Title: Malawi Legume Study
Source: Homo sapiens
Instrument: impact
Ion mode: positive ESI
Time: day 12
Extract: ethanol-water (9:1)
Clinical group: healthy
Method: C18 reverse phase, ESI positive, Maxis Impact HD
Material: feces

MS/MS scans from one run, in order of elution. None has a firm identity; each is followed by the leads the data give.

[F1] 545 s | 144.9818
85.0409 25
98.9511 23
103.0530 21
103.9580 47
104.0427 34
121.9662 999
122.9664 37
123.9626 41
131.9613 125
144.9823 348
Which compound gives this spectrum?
Reads as inorganic or metal-containing ion.

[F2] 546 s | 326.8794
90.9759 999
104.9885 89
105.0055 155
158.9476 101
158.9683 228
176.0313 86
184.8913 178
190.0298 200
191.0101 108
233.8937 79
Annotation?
Reads as salt cluster ion (C2H4O4Cl2F3Na3K+). A better scan would help confirm this.

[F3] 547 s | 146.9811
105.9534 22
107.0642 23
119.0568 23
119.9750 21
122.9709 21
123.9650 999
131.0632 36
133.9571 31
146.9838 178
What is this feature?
Reads as inorganic or metal-containing ion.

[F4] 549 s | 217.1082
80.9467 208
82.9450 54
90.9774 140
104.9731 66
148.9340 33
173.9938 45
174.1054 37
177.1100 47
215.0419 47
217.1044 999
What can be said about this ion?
Reads as inorganic or metal-containing ion.

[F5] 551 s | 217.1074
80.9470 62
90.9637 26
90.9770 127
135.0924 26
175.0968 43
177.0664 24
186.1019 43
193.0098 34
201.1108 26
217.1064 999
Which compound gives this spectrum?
Reads as inorganic or metal-containing ion. A better scan would help confirm this.

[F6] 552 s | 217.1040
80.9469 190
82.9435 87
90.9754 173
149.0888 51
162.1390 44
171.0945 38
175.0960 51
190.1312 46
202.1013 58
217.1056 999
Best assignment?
Reads as inorganic or metal-containing ion. A better scan would help confirm this.

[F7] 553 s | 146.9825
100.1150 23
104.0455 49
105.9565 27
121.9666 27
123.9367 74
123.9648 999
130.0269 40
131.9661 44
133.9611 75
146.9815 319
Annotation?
Reads as inorganic or metal-containing ion.

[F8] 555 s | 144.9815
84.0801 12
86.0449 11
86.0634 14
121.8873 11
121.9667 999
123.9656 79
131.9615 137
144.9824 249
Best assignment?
Reads as inorganic or metal-containing ion.

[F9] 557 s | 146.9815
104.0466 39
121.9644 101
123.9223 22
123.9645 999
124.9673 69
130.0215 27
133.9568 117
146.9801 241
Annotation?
Reads as inorganic or metal-containing ion.

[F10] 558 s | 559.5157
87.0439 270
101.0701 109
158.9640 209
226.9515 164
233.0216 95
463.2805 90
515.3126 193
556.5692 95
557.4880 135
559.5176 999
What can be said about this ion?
Low-mass fragments fit 101.0701 C4H9N2O+, 87.0439 C4H7O2+.

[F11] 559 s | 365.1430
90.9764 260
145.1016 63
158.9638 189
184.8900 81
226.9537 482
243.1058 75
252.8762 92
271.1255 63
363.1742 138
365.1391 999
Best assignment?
Low-mass fragments fit 145.1016 C11H13+.

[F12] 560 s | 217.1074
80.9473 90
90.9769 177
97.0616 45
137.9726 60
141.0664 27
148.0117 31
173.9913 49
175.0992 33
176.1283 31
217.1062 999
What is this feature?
Reads as inorganic or metal-containing ion. A better scan would help confirm this.

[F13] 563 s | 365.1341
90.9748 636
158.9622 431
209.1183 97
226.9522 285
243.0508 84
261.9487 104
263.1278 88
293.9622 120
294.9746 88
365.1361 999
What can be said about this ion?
Best ion formula, uncertain: C20H22NaO5+. A better scan would help confirm this. Much of the strong signal is not assigned to this ion.

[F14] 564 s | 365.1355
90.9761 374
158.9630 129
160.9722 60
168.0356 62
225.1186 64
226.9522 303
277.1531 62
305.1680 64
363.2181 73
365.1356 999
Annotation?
Best ion formula, uncertain: C20H22NaO5+. A better scan would help confirm this.

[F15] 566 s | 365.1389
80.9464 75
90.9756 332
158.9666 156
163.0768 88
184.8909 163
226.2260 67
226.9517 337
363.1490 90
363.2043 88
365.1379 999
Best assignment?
Best ion formula, uncertain: C20H22NaO5+. A better scan would help confirm this.

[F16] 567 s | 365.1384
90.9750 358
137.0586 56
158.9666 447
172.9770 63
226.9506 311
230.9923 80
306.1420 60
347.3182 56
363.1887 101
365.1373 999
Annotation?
Best ion formula, uncertain: C20H22NaO5+. A better scan would help confirm this. Much of the strong signal is not assigned to this ion.

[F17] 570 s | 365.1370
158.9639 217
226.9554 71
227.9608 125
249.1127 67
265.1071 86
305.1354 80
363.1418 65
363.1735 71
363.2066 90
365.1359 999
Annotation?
Best ion formula, uncertain: C20H22NaO5+. A better scan would help confirm this.

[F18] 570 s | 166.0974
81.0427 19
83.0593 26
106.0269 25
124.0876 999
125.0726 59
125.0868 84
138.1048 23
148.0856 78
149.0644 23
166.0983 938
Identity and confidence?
Ion C8H12N3O+, likely [M+H]+ of C8H11N3O; structure open. A better scan would help confirm this.
Peaks:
- 166.0983 C8H12N3O+ precursor
- 124.0876 C6H10N3+ loss of C2H2O

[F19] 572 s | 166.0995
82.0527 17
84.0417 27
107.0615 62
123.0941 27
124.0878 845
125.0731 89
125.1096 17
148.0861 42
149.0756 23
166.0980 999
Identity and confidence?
Ion C8H12N3O+, likely [M+H]+ of C8H11N3O; structure open.
Chance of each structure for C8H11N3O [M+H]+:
- 8% CC(=O)Nc1ccc(C)c(N)n1 (in silico)
- 8% N-(2,4-diaminophenyl)acetamide, CC(=O)Nc1ccc(N)cc1N
- 4% CC(=O)Nc1nc(N)ccc1C (in silico)
- 4% CC(=O)Nc1cc(C)cc(N)n1 (in silico)
- 76% other
Peaks:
- 166.0980 C8H12N3O+ precursor
- 148.0861 C8H10N3+ loss of H2O
- 124.0878 C6H10N3+ loss of C2H2O
- 107.0615 C6H7N2+ loss of C2H5NO

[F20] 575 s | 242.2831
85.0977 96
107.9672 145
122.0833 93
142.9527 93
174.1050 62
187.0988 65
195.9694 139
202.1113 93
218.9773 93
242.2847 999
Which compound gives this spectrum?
Best ion formula, uncertain: C16H36N+. A better scan would help confirm this.

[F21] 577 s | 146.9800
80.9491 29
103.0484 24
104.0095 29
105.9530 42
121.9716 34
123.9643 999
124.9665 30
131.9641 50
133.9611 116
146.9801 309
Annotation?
Reads as inorganic or metal-containing ion.

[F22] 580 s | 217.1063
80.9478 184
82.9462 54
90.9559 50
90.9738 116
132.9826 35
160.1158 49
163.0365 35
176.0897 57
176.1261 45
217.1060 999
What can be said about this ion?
Reads as inorganic or metal-containing ion. A better scan would help confirm this.

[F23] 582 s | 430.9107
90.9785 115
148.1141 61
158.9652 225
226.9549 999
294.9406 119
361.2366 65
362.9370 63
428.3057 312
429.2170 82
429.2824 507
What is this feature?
Reads as inorganic or metal-containing ion. A better scan would help confirm this.

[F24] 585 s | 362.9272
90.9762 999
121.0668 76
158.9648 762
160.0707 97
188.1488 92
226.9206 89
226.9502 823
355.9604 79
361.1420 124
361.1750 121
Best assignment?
Reads as inorganic or metal-containing ion.

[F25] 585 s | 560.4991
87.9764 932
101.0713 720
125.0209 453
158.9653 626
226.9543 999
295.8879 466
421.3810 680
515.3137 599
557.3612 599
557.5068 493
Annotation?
Best ion formula, uncertain: C36H66NO3+. A better scan would help confirm this.

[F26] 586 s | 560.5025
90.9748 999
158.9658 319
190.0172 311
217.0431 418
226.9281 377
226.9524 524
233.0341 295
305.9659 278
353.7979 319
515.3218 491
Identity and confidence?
Best ion formula, uncertain: C36H66NO3+. A better scan would help confirm this.

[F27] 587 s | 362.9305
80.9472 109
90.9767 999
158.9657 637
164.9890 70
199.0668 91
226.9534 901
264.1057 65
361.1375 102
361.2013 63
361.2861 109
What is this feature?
Reads as inorganic or metal-containing ion.

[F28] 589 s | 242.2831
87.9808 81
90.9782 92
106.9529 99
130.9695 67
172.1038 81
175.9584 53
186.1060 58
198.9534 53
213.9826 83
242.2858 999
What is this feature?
The ion is C16H36N+. A better scan would help confirm this.

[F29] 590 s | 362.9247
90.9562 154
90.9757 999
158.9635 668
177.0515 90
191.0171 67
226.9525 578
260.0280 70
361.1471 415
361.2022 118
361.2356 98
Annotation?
Reads as inorganic or metal-containing ion.

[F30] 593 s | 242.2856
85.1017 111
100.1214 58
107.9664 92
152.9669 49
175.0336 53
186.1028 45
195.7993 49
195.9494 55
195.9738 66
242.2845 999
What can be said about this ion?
Best ion formula, uncertain: C16H36N+.

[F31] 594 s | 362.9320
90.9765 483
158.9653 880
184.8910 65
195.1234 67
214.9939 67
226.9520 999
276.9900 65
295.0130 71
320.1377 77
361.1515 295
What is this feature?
Reads as inorganic or metal-containing ion.

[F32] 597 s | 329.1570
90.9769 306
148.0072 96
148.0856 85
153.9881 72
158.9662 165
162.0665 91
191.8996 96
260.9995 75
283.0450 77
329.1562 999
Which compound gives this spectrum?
Not annotated.

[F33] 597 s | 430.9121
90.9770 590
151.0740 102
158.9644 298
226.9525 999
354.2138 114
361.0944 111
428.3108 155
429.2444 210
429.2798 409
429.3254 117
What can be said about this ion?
Reads as inorganic or metal-containing ion. A better scan would help confirm this.

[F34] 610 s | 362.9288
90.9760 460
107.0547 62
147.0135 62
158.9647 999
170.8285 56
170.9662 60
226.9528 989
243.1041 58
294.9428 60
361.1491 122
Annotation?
Reads as inorganic or metal-containing ion.
